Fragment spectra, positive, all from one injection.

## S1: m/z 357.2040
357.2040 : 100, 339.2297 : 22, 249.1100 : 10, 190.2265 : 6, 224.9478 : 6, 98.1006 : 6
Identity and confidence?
Tentative composition C20H30NaO4+. This scan alone may not settle the call. tR 360 s.

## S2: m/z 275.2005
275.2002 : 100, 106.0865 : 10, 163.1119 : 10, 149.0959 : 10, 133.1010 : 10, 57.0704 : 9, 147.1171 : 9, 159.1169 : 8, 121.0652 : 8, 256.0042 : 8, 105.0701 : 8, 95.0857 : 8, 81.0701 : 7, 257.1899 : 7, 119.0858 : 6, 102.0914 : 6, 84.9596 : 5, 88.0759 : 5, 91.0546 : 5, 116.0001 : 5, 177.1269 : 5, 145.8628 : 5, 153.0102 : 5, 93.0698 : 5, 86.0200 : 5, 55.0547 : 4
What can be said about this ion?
The ion is C18H27O2+. (p = 0.96). tR 365 s.
Peaks: 55.0547 C4H7+; 57.0704 C4H9+; 81.0701 C6H9+; 91.0546 C7H7+; 93.0698 C7H9+; 95.0857 C7H11+; 105.0701 C8H9+; 119.0858 C9H11+; 121.0652 C8H9O+; 133.1010 C10H13+; 147.1171 C11H15+; 149.0959 C10H13O+; 159.1169 C12H15+; 163.1119 C11H15O+; 177.1269 C12H17O+ (C6H10O lost); 257.1899 C18H25O+ (H2O lost); 275.2002 C18H27O2+ (precursor)

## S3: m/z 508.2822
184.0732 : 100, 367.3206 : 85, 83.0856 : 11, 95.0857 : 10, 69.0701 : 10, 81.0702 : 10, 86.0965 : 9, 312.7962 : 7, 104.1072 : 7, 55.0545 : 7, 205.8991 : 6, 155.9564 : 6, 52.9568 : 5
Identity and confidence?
A weak lead: LPE 22:6, C27H44NO7P, [M+H-H2O]+. Another ion of the same compound would help confirm this. (p = 0.51). tR 361 s.
Peaks: 55.0545 C4H7+; 69.0701 C5H9+; 81.0702 C6H9+; 83.0856 C6H11+; 86.0965 C5H12N+; 95.0857 C7H11+; 104.1072 C5H14NO+; 184.0732 C5H15NO4P+

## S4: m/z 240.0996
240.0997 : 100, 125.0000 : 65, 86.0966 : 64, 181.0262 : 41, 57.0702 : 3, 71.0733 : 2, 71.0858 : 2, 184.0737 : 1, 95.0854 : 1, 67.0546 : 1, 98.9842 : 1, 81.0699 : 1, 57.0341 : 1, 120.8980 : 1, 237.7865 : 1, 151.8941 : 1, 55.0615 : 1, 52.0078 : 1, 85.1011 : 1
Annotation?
[M]+ of C8H19NO5P; a weak lead is C[N+](C)(C)CCOP(=O)(O)OCCC=O or something close to it. Class: Organic phosphoric acids and derivatives. (p = 0.50). tR 367 s.
Peaks: 57.0702 C4H9+; 86.0966 C5H12N+; 125.0000 C2H6O4P+; 181.0262 C5H10O5P+ (C3H9N lost); 240.0997 C8H19NO5P+ (precursor)
Ranked candidates: Glycero-3-phosphocholine, C[N+](C)(C)CCOP(=O)([O-])OCC(O)CO as [M+H-H2O]+, p=30%; C[N+](C)(C)CCOP(=O)(O)OCCC=O as [M]+, p=21%; C[N+](C)(C)CCOP(=O)([O-])OCC1CO1 as [M+H]+, p=6%; 2-oxopropyl 2-(trimethylazaniumyl)ethyl phosphate, CC(=O)COP(=O)([O-])OCC[N+](C)(C)C as [M]+, p=6%; not listed, p=37%

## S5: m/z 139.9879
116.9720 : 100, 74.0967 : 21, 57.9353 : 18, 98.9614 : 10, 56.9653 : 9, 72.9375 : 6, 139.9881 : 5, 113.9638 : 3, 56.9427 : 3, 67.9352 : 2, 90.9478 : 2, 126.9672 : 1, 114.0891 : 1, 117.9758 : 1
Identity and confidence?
Reads as inorganic or metal-containing ion. This scan alone may not settle the call. (p = 0.78). tR 347 s.

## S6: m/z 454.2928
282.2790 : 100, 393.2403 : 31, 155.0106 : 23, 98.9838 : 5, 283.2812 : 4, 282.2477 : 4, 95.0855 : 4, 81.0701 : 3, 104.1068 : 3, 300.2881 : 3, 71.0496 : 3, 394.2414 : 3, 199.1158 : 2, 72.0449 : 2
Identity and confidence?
Likely the lipid LPE 16:0 (C21H44NO7P, [M+H]+). (p = 0.82). tR 343 s.
Peaks: 98.9838 H4O4P+; 155.0106 C3H8O5P+; 282.2790 C18H36NO+; 393.2403 C19H38O6P+ (C2H7NO lost)

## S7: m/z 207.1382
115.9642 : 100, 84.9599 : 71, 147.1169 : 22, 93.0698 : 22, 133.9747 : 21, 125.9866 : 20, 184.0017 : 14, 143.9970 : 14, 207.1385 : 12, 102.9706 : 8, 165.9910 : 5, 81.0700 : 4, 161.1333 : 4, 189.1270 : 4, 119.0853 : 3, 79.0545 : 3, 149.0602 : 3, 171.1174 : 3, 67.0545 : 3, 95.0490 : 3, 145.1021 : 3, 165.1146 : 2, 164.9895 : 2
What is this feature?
Tentative composition C13H19O2+. Some main peaks are unassigned, so the spectrum may be mixed. tR 353 s.

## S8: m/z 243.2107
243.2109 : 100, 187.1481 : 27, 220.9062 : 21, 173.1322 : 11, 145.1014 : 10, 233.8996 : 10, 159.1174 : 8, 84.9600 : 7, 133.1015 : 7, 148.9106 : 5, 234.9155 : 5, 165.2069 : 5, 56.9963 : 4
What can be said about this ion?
Tentative composition C18H27+. (p = 0.68). tR 351 s.
Peaks: 133.1015 C10H13+; 145.1014 C11H13+ (C7H14 lost); 159.1174 C12H15+ (C6H12 lost); 173.1322 C13H17+ (C5H10 lost); 187.1481 C14H19+ (C4H8 lost); 243.2109 C18H27+ (precursor)

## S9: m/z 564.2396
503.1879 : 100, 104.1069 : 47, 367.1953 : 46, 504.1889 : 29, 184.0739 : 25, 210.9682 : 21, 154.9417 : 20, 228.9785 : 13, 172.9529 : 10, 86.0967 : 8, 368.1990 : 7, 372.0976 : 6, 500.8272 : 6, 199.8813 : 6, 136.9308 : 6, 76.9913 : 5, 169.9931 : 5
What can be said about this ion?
By mass alone: 104.1069 C5H14NO+, 86.0967 C5H12N+. Possible markers: 104.1069 (choline). tR 360 s.

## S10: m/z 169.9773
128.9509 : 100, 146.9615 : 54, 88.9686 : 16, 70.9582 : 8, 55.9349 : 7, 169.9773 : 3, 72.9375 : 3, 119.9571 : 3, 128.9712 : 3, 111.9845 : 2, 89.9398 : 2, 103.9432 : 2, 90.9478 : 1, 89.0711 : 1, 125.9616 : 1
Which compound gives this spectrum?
Reads as inorganic or metal-containing ion. (p = 0.80). tR 359 s.

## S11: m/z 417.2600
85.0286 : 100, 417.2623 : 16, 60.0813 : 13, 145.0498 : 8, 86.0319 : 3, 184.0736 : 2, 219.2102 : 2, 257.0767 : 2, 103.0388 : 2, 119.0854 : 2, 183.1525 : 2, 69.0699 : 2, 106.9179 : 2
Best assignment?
Ion C23H38NaO5+, likely [M+Na]+ of C23H38O5; structure open. (p = 0.81). tR 354 s.
Peaks: 85.0286 C4H5O2+; 145.0498 C6H9O4+; 417.2623 C23H38NaO5+ (precursor)
Ranked candidates for C23H38O5 [M+Na]+: Gemeprost, CCCCC(C)(C)C(O)C=CC1C(O)CC(=O)C1CCCCC=CC(=O)OC, p=24%; not listed, p=76%

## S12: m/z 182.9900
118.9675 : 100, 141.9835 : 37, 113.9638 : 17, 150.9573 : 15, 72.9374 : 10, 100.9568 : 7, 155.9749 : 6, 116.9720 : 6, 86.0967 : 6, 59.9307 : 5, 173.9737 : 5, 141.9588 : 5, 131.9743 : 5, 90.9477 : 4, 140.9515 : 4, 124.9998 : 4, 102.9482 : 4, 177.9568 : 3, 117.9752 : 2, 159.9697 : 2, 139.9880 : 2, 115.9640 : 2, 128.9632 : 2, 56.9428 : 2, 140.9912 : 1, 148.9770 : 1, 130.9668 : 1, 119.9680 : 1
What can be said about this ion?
Reads as inorganic or metal-containing ion. (p = 0.80). tR 359 s.

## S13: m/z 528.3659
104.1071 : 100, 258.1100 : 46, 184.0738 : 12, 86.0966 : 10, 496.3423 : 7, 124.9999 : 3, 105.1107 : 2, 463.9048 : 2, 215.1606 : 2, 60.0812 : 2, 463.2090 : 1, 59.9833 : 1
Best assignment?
Candidate ion formulas, none certain: C25H55NO8P+ (score 0.87, explains 74%). If right, neutral C25H54NO8P, [M+H]+. Under C25H55NO8P+: fragment formulas: 258.1100 C8H21NO6P+, 184.0738 C5H15NO4P+, 104.1071 C5H14NO+, 86.0966 C5H12N+. tR 346 s.

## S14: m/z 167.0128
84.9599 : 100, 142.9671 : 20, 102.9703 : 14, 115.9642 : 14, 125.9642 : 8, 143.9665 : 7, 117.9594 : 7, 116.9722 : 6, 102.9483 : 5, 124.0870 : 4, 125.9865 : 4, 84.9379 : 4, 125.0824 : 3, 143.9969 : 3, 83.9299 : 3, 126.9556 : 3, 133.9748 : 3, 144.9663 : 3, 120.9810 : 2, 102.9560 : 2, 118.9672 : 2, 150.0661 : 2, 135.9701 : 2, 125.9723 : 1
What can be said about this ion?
Reads as inorganic or metal-containing ion. (p = 0.80). tR 364 s.

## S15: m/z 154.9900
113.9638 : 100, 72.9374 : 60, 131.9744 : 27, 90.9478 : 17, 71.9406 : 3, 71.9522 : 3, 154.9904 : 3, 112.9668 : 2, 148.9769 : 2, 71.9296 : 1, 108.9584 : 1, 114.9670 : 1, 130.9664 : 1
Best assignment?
Reads as inorganic or metal-containing ion. (p = 0.80). tR 366 s.

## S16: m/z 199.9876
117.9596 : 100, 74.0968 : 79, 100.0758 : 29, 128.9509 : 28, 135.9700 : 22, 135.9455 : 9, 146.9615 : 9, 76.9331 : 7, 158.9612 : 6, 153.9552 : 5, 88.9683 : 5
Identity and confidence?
Reads as inorganic or metal-containing ion. (p = 0.80). tR 341 s.

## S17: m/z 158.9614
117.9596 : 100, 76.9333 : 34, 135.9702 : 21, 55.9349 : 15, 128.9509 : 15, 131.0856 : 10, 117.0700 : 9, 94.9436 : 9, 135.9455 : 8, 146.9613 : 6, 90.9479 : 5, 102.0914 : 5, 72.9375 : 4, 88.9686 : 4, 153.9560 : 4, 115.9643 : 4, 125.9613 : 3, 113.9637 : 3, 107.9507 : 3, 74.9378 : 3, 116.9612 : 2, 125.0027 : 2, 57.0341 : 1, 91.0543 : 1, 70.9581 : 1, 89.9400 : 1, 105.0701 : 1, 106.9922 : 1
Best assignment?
Reads as inorganic or metal-containing ion. (p = 0.80). tR 344 s.

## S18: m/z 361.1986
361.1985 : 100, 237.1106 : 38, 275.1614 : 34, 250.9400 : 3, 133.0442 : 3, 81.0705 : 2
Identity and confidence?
Ion C19H30NaO5+, likely [M+Na]+ of C19H30O5; structure open. (p = 0.90). tR 346 s.
Peaks: 81.0705 C6H9+; 237.1106 C11H18NaO4+; 275.1614 C15H24NaO3+ (C4H6O2 lost); 361.1985 C19H30NaO5+ (precursor)
Ranked candidates for C19H30O5 [M+Na]+: Lapiferine, CC=CC(=O)OC1CC2OC2C(O)C2(C)CCC(O)(C(C)C)C12C, p=34%; C=C(C)C(=O)OCC1CCC(OC(=O)CC2CCCCC2)C(O)C1, p=3%; not listed, p=63%

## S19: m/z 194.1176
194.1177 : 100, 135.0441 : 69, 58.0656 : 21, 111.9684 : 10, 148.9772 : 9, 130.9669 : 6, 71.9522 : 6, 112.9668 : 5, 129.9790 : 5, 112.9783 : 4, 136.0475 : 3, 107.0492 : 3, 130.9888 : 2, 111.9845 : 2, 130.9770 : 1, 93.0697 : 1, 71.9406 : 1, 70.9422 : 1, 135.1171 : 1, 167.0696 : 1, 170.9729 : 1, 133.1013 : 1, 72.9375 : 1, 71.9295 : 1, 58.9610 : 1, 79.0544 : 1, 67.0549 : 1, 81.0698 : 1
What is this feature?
[M]+ of C11H16NO2; best candidate, uncertain: (4-carboxyphenyl)methyl-trimethylazanium, C[N+](C)(C)Cc1ccc(C(=O)O)cc1. (p = 0.53). tR 345 s.
Peaks: 58.0656 C3H8N+; 135.0441 C8H7O2+ (C3H9N lost); 194.1177 C11H16NO2+ (precursor)
Ranked candidates for C11H16NO2 [M]+: (4-carboxyphenyl)methyl-trimethylazanium, C[N+](C)(C)Cc1ccc(C(=O)O)cc1, p=53%; not listed, p=47%

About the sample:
Species: Mus musculus
Mass spectrometer: Q Exactive
Preparation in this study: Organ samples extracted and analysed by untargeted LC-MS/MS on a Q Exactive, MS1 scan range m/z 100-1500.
Sex: female
Material: heart
Title: ABX 3D Mouse Plates 22-28
MassIVE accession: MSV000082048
